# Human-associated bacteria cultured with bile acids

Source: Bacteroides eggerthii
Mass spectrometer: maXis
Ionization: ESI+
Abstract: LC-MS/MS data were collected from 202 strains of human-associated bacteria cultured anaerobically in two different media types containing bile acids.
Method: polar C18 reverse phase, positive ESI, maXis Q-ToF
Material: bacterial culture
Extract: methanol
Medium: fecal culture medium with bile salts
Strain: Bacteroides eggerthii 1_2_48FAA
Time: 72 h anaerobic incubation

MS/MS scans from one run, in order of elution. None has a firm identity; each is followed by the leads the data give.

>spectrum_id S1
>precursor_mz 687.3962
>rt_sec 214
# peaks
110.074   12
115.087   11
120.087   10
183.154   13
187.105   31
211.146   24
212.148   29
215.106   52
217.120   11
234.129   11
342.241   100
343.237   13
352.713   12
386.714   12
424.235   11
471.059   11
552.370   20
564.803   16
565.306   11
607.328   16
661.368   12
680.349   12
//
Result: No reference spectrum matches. No formula scored well. Low-mass fragments fit 115.087 C5H11N2O+.

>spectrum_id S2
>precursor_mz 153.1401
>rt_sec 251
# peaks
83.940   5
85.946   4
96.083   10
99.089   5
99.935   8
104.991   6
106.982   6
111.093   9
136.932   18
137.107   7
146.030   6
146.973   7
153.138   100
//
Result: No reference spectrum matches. No formula scored well. Neutral losses: C3H6 to 111.093. Low-mass fragments fit 111.093 C6H11N2+.

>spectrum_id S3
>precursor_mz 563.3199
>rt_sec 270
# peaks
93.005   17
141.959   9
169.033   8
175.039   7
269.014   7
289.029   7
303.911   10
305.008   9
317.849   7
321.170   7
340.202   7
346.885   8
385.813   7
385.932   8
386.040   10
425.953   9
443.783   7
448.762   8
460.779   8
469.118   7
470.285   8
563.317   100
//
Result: Ion formula probably C29H48NaO9+. A better scan would help confirm this.

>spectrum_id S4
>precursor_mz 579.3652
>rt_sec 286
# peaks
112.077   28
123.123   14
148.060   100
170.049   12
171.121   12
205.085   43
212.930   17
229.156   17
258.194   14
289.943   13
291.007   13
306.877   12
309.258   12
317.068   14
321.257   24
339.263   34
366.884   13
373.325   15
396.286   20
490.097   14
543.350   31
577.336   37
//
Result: Ion formula probably C31H51N2O8+.

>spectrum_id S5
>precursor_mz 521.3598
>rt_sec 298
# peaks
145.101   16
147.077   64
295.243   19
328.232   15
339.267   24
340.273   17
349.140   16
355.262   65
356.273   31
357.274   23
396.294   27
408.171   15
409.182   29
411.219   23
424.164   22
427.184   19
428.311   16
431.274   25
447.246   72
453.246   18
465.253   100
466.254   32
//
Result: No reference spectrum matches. No formula scored well. Low-mass fragments fit 145.101 C11H13+.

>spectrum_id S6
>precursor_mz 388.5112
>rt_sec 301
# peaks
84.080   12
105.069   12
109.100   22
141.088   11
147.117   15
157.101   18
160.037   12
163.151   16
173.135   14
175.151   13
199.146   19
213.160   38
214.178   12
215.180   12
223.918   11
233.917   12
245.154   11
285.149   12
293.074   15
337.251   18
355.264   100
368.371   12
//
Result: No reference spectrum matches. No formula scored well. Low-mass fragments fit 147.117 C11H15+, 84.080 C5H10N+.

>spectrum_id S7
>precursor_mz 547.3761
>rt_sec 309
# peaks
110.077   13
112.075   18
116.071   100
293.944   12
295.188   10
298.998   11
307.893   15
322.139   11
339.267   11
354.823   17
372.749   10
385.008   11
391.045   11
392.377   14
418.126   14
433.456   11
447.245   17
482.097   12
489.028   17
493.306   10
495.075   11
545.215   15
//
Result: Ion formula probably C31H51N2O6+.

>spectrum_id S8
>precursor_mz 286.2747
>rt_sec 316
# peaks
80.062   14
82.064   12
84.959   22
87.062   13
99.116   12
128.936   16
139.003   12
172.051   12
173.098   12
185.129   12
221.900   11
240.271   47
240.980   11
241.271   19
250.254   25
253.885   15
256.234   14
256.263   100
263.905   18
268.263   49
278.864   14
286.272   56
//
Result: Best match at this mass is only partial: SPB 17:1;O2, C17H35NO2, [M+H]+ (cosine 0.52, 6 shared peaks). Candidate ion formulas, none certain: C17H36NO2+ 0.82. If right, neutral C17H35NO2, [M+H]+. If C17H36NO2+: main product ions: 268.263 C17H34NO+, 256.263 C16H34NO+, 250.254 C17H32N+, 240.271 C16H34N+, 82.064 C5H8N+. Neutral losses: CH2O to 256.263, 2 H2O to 250.254, CH2O2 to 240.271.

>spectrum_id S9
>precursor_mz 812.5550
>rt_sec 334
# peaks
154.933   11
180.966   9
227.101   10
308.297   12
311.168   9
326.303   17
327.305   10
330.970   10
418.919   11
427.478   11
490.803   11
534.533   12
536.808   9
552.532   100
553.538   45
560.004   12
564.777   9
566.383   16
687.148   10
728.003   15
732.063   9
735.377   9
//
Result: Tentatively the lipid SHexCer 35:0;O3 (C41H81NO12S, [M+H]+). Confidence 0.58.
Fragment ions: 327.305 C24H39+; 308.297 C20H38NO+

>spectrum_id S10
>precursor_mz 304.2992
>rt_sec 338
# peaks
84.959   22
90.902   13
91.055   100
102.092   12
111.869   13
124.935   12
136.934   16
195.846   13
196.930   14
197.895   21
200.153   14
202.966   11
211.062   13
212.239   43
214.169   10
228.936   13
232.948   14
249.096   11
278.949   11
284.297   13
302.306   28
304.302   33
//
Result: [M]+ of C21H38N; a weak lead is Benzododecinium, CCCCCCCCCCCC[N+](C)(C)Cc1ccccc1 or something close to it. Some main peaks are unassigned, so the spectrum may be mixed.

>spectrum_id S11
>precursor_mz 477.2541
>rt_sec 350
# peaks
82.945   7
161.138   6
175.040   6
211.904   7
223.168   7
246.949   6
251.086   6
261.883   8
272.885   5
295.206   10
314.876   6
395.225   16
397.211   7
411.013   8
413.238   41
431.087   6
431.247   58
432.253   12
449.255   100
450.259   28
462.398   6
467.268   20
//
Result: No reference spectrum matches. Candidate ion formulas, none certain: C25H38N2O5P+ 0.12. Neutral losses: CH2O2 to 431.247, CH2O2 + H2O to 413.238.

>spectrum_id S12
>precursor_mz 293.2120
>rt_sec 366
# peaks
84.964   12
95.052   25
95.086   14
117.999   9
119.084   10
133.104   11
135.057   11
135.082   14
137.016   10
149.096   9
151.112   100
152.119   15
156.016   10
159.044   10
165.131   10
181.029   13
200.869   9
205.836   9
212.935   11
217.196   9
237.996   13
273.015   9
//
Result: C18H29O3+; most likely C18H28O3 as [M+H]+. No structure assigned. Confidence 0.83.
Fragment ions: 217.196 C16H25+ (C2H4O3 lost); 151.112 C10H15O+ (C8H14O2 lost); 149.096 C10H13O+ (C8H16O2 lost); 135.082 C9H11O+ (C9H18O2 lost); 95.086 C7H11+ (C11H18O3 lost)
Structure candidates for C18H28O3 [M+H]+, most likely first: Mueggelone, CCC=CCC1OC1C=CC1CCCCCCCC(=O)O1 (0.17); 12,13(S)-EOTrE, CCC=CCC1OC1=CC=CCCCCCCCC(=O)O (0.05); C=C(C)C(=O)OC(C)(C)CC12CC3CC(CC(O)(C3)C1)C2 (0.03); something else (0.75)

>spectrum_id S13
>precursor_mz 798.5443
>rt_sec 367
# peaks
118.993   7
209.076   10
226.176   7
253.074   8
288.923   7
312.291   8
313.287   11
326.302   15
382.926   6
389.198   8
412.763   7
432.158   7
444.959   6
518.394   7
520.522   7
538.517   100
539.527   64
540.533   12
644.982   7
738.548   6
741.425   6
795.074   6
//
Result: Ion formula probably C40H80NO12S+. Likely class: Sphingolipids. Confidence 0.75.
Fragment ions: 539.527 C35H71OS+; 312.291 C19H38NO2+; 253.074 C9H17O6S+

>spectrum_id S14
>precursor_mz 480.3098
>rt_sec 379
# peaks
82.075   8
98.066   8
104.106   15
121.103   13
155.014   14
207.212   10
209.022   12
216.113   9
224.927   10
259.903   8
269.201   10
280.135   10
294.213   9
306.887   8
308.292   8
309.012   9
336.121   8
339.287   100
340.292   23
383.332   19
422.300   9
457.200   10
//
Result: The ion is C23H47NO7P+.

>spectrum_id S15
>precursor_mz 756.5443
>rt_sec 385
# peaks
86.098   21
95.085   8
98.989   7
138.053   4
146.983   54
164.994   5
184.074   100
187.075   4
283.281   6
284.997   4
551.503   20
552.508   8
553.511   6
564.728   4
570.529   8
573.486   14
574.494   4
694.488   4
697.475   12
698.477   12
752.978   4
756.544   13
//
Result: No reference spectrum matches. No formula scored well. Neutral losses: C3H9N to 697.475. Low-mass fragments fit 95.085 C7H11+, 86.098 C5H12N+.

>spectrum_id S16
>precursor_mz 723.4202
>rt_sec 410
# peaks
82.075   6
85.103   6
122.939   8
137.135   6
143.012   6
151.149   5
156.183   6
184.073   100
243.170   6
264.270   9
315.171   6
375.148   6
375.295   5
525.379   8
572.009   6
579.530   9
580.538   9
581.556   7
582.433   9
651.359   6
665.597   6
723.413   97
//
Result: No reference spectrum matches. No formula scored well. Low-mass fragments fit 151.149 C11H19+, 85.103 C6H13+.

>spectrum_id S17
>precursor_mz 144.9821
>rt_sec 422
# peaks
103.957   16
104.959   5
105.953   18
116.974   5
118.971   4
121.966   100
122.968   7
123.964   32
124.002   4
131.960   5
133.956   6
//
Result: Reads as inorganic or metal-containing ion. Confidence 0.80.
